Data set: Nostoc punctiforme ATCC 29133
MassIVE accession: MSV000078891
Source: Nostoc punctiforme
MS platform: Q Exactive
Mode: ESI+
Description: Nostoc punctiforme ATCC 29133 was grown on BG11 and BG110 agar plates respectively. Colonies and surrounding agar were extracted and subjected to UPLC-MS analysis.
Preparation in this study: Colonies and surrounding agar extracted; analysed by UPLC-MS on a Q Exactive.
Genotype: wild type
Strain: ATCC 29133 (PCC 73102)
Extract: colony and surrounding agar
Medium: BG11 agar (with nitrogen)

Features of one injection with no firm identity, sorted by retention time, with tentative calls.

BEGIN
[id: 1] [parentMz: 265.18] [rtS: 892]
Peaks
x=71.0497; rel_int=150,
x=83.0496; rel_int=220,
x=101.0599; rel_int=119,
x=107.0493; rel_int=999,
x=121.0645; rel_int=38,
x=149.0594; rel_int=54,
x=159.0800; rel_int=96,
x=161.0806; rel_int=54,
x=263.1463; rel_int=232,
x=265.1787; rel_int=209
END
Fragments with one fitting formula: 107.0493 C7H7O+, 101.0599 C5H9O2+, 83.0496 C5H7O+, 71.0497 C4H7O+. No confident formula. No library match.

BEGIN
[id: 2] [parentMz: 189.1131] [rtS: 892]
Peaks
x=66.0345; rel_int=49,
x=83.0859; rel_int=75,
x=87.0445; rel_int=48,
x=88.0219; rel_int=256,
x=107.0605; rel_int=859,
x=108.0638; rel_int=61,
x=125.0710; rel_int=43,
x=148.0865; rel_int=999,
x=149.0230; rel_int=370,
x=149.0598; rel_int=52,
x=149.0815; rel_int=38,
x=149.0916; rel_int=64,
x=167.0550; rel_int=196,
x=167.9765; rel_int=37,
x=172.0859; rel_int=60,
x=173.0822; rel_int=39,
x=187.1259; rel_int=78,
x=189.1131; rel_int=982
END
Fragments with one fitting formula: 107.0605 C6H7N2+, 83.0859 C6H11+. No confident formula. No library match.

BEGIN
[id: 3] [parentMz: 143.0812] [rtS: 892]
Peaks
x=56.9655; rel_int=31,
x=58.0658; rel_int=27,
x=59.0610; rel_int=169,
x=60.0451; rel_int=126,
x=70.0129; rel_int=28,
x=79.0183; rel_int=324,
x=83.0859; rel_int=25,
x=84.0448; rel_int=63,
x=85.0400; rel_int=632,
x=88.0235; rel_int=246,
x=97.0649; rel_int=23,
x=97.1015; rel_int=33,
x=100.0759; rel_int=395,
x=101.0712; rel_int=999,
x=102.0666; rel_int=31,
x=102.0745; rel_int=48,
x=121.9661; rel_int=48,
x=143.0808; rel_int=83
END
Fragments with one fitting formula: 101.0712 C4H9N2O+, 100.0759 C5H10NO+, 85.0400 C3H5N2O+, 84.0448 C4H6NO+, 60.0451 C2H6NO+, 59.0610 C2H7N2+. No confident formula. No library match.

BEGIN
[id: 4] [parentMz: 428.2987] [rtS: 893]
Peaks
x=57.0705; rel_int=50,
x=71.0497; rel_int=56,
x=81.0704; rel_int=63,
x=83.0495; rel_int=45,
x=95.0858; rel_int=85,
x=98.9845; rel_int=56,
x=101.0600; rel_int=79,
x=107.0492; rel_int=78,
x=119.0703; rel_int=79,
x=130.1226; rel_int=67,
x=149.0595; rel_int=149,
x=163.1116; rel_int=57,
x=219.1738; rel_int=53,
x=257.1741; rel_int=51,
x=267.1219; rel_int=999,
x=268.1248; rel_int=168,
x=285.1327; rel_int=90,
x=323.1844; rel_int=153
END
Fragments with one fitting formula: 130.1226 C7H16NO+, 119.0703 C5H11O3+, 107.0492 C7H7O+, 101.0600 C5H9O2+, 95.0858 C7H11+, 81.0704 C6H9+, 71.0497 C4H7O+, 57.0705 C4H9+. No confident formula. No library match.

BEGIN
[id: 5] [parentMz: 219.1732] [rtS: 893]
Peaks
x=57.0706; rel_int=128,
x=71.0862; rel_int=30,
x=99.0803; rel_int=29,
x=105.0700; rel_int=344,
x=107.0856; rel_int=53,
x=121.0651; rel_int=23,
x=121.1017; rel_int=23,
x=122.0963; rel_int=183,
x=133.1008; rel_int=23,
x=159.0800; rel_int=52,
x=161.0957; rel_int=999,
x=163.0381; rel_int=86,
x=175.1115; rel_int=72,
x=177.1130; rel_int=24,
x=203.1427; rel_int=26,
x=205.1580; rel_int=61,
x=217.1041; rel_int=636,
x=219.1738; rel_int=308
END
Fragments with one fitting formula: 107.0856 C8H11+, 105.0700 C8H9+, 57.0706 C4H9+. No confident formula. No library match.

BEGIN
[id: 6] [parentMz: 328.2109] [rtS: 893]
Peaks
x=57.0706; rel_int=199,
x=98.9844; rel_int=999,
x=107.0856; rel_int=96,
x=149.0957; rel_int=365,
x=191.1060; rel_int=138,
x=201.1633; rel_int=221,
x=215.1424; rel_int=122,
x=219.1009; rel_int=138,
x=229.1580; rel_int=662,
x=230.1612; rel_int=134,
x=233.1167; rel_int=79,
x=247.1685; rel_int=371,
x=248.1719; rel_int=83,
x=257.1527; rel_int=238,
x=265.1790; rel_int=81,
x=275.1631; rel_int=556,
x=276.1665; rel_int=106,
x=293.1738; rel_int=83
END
Fragments with one fitting formula: 107.0856 C8H11+, 57.0706 C4H9+. No confident formula. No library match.

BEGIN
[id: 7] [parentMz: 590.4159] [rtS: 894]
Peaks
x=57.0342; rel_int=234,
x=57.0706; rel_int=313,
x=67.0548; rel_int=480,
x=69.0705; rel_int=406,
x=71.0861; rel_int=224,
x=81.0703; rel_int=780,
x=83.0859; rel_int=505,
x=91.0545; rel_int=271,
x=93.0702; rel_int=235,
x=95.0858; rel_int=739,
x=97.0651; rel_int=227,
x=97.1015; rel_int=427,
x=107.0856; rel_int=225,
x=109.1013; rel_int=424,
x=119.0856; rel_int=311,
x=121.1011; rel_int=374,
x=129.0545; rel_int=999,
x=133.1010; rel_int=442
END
Fragments with one fitting formula: 133.1010 C10H13+, 121.1011 C9H13+, 119.0856 C9H11+, 109.1013 C8H13+, 107.0856 C8H11+, 97.1015 C7H13+, 97.0651 C6H9O+, 95.0858 C7H11+, 93.0702 C7H9+, 91.0545 C7H7+, 83.0859 C6H11+, 81.0703 C6H9+, 71.0861 C5H11+, 69.0705 C5H9+, 67.0548 C5H7+, 57.0706 C4H9+, 57.0342 C3H5O+. Commonly read as 91.0545 (benzyl or tropylium), though other structures fit. No confident formula. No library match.

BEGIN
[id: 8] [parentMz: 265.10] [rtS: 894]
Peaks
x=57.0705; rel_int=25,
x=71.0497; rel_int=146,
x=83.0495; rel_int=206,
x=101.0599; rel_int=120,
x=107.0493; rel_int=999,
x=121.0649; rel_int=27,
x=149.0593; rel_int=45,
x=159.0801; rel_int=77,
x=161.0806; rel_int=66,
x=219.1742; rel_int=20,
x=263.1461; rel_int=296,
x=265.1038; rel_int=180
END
Fragments with one fitting formula: 107.0493 C7H7O+, 101.0599 C5H9O2+, 83.0495 C5H7O+, 71.0497 C4H7O+. No confident formula. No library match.

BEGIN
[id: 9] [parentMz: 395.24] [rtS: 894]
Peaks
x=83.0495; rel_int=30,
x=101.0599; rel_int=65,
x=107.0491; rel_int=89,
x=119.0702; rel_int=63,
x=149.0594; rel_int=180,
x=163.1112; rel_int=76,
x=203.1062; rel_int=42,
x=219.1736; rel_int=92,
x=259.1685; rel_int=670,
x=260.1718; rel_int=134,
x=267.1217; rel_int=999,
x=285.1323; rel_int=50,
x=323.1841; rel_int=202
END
Fragments with one fitting formula: 119.0702 C5H11O3+, 107.0491 C7H7O+, 101.0599 C5H9O2+. No confident formula. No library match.

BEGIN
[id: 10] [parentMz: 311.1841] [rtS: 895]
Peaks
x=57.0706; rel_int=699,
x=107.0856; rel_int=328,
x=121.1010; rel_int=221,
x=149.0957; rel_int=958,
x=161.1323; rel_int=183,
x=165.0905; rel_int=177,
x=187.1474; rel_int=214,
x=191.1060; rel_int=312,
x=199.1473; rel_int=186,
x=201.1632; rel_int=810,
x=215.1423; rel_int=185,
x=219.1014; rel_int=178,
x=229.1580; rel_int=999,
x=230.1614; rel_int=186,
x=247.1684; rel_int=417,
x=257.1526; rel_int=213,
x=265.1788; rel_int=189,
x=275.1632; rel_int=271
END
Fragments with one fitting formula: 121.1010 C9H13+, 107.0856 C8H11+, 57.0706 C4H9+. No confident formula. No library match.

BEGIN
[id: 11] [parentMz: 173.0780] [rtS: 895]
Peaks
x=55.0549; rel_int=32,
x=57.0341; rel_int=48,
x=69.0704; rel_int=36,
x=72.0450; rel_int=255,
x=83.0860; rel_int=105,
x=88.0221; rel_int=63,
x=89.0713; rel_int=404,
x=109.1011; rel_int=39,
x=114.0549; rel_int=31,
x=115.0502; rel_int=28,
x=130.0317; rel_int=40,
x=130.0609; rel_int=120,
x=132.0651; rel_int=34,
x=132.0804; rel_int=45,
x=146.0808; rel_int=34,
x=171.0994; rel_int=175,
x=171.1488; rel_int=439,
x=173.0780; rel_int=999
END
Fragments with one fitting formula: 115.0502 C4H7N2O2+, 114.0549 C5H8NO2+. No confident formula. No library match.

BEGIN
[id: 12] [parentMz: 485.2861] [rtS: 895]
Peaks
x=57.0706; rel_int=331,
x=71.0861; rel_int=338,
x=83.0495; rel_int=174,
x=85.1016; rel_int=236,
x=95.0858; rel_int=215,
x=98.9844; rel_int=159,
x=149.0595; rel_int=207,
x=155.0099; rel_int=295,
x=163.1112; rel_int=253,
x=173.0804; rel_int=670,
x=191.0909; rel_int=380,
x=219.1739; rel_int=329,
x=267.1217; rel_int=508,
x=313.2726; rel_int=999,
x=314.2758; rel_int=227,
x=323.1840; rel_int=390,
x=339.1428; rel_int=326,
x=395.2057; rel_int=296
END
Fragments with one fitting formula: 95.0858 C7H11+, 85.1016 C6H13+, 83.0495 C5H7O+, 71.0861 C5H11+, 57.0706 C4H9+. No confident formula. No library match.

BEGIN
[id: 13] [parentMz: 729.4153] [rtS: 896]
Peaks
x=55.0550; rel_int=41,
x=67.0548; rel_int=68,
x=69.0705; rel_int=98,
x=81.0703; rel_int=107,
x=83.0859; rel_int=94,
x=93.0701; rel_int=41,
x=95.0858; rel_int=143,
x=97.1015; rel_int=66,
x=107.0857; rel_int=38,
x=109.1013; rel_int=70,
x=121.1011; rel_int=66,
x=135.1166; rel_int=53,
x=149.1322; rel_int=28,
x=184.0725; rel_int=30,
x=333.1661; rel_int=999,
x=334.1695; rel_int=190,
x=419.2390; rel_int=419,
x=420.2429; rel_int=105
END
Fragments with one fitting formula: 135.1166 C10H15+, 121.1011 C9H13+, 109.1013 C8H13+, 97.1015 C7H13+, 95.0858 C7H11+, 83.0859 C6H11+, 81.0703 C6H9+, 69.0705 C5H9+, 67.0548 C5H7+. No confident formula. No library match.

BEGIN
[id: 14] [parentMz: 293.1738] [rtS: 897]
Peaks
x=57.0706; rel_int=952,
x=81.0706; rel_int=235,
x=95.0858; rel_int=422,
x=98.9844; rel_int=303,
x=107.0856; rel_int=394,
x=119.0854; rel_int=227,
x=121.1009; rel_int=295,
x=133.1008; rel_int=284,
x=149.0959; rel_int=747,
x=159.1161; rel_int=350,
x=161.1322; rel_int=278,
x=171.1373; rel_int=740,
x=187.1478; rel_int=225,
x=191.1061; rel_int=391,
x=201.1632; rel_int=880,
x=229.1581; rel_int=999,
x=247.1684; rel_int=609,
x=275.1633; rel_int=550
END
Fragments with one fitting formula: 119.0854 C9H11+, 107.0856 C8H11+, 95.0858 C7H11+, 81.0706 C6H9+, 57.0706 C4H9+. No confident formula. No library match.

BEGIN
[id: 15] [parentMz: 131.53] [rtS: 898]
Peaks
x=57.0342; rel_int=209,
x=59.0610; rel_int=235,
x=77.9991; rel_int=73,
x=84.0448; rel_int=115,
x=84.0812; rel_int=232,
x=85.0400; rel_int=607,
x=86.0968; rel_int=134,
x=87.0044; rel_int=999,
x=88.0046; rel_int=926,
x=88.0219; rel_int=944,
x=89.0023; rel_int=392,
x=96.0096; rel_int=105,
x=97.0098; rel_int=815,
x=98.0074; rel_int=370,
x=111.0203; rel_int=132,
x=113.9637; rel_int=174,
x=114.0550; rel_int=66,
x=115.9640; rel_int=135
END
No confident formula. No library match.

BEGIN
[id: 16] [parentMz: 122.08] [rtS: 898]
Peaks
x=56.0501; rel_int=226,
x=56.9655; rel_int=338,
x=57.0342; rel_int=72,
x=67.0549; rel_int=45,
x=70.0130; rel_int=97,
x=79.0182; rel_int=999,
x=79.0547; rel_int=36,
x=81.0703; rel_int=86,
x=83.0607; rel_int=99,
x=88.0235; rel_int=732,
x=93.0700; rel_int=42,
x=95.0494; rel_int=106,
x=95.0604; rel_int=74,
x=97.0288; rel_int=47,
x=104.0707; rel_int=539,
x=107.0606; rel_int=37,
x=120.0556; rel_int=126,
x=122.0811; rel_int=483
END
Fragments with one fitting formula: 104.0707 C4H10NO2+. No confident formula. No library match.

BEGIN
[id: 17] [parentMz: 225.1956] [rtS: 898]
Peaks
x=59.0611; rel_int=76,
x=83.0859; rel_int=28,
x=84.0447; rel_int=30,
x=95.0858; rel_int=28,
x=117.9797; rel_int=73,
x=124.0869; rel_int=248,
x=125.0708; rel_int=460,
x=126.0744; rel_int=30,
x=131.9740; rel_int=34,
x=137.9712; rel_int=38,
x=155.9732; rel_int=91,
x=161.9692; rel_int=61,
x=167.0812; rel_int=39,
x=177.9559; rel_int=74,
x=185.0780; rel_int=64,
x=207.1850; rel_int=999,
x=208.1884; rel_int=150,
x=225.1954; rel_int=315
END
Fragments with one fitting formula: 125.0708 C6H9N2O+, 59.0611 C2H7N2+. No confident formula. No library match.

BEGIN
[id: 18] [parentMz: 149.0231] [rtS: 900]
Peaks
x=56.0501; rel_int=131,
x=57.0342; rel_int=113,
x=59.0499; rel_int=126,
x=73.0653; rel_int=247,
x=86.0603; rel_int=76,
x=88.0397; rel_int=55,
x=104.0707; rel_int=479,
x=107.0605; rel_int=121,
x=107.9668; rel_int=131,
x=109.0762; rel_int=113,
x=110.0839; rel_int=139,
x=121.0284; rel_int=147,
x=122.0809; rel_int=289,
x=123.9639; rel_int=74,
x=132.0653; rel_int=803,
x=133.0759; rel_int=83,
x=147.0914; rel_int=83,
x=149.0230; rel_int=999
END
Fragments with one fitting formula: 88.0397 C3H6NO2+, 86.0603 C4H8NO+, 57.0342 C3H5O+. No confident formula. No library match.

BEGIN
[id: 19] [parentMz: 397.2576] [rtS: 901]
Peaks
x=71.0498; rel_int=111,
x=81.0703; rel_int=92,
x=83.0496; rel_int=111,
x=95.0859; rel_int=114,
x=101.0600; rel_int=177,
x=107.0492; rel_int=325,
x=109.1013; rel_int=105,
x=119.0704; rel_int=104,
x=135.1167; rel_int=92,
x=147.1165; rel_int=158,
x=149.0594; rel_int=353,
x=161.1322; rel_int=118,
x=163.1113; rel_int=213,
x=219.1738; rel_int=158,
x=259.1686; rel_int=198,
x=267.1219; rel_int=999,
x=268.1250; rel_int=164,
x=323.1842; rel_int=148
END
Fragments with one fitting formula: 135.1167 C10H15+, 119.0704 C5H11O3+, 109.1013 C8H13+, 107.0492 C7H7O+, 101.0600 C5H9O2+, 95.0859 C7H11+, 83.0496 C5H7O+, 81.0703 C6H9+, 71.0498 C4H7O+. No confident formula. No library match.

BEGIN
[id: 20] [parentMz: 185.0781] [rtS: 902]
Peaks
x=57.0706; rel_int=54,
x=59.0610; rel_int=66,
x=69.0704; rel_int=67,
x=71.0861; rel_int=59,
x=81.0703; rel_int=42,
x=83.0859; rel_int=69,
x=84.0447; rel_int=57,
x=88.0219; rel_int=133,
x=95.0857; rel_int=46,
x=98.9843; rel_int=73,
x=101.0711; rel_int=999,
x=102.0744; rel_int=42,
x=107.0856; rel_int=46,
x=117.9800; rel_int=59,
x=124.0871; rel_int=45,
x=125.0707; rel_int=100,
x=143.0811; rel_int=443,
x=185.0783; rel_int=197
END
Fragments with one fitting formula: 83.0859 C6H11+, 71.0861 C5H11+, 69.0704 C5H9+, 57.0706 C4H9+. No confident formula. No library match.

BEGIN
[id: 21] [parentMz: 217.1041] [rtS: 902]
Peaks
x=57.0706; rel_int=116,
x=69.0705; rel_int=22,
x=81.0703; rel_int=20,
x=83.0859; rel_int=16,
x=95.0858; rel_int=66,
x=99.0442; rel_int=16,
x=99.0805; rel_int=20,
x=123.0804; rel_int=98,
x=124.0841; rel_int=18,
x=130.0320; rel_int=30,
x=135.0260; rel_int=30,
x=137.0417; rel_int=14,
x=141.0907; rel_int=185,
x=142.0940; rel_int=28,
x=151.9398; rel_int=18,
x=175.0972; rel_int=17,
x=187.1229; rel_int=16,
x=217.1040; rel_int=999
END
Fragments with one fitting formula: 81.0703 C6H9+, 57.0706 C4H9+. No confident formula. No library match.

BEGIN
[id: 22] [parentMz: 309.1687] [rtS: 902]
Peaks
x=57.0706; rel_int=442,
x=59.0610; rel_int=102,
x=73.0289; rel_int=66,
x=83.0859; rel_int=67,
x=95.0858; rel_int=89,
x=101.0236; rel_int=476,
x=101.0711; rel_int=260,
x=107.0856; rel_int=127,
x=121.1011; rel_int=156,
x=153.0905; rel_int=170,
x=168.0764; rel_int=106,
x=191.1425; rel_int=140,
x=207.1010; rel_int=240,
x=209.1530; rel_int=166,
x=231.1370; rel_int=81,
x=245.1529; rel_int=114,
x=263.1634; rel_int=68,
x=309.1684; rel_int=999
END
Fragments with one fitting formula: 121.1011 C9H13+, 107.0856 C8H11+, 101.0711 C4H9N2O+, 101.0236 C4H5O3+, 95.0858 C7H11+, 83.0859 C6H11+, 73.0289 C3H5O2+, 59.0610 C2H7N2+, 57.0706 C4H9+. No confident formula. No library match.

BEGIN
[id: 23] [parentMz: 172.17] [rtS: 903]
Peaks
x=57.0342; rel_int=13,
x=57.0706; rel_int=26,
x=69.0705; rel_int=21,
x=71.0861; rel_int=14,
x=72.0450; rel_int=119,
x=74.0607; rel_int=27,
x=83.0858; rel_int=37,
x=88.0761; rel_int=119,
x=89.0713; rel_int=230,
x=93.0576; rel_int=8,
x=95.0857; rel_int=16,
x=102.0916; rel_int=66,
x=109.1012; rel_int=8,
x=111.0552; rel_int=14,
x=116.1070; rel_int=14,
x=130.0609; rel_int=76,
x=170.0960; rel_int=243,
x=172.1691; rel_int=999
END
Fragments with one fitting formula: 116.1070 C6H14NO+, 102.0916 C5H12NO+, 88.0761 C4H10NO+, 83.0858 C6H11+, 74.0607 C3H8NO+, 72.0450 C3H6NO+, 71.0861 C5H11+, 69.0705 C5H9+, 57.0342 C3H5O+. No confident formula. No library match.

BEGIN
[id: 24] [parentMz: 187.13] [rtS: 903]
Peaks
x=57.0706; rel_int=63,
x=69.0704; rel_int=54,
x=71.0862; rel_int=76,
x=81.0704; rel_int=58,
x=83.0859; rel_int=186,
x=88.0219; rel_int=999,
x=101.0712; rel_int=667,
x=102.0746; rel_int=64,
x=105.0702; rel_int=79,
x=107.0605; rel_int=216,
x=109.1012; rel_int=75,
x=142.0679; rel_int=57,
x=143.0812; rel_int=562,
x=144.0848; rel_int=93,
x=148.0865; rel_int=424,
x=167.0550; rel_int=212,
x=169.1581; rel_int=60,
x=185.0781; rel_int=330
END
No confident formula. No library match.

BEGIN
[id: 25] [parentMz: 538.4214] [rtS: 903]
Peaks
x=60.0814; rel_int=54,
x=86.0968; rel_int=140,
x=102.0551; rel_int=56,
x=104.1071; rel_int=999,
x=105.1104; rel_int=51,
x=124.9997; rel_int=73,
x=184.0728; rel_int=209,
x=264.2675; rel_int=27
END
Fragments with one fitting formula: 104.1071 C5H14NO+, 102.0551 C4H8NO2+, 86.0968 C5H12N+, 60.0814 C3H10N+. Commonly read as 104.1071 (choline), though other structures fit. No confident formula. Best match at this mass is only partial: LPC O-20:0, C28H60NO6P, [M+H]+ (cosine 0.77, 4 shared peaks).
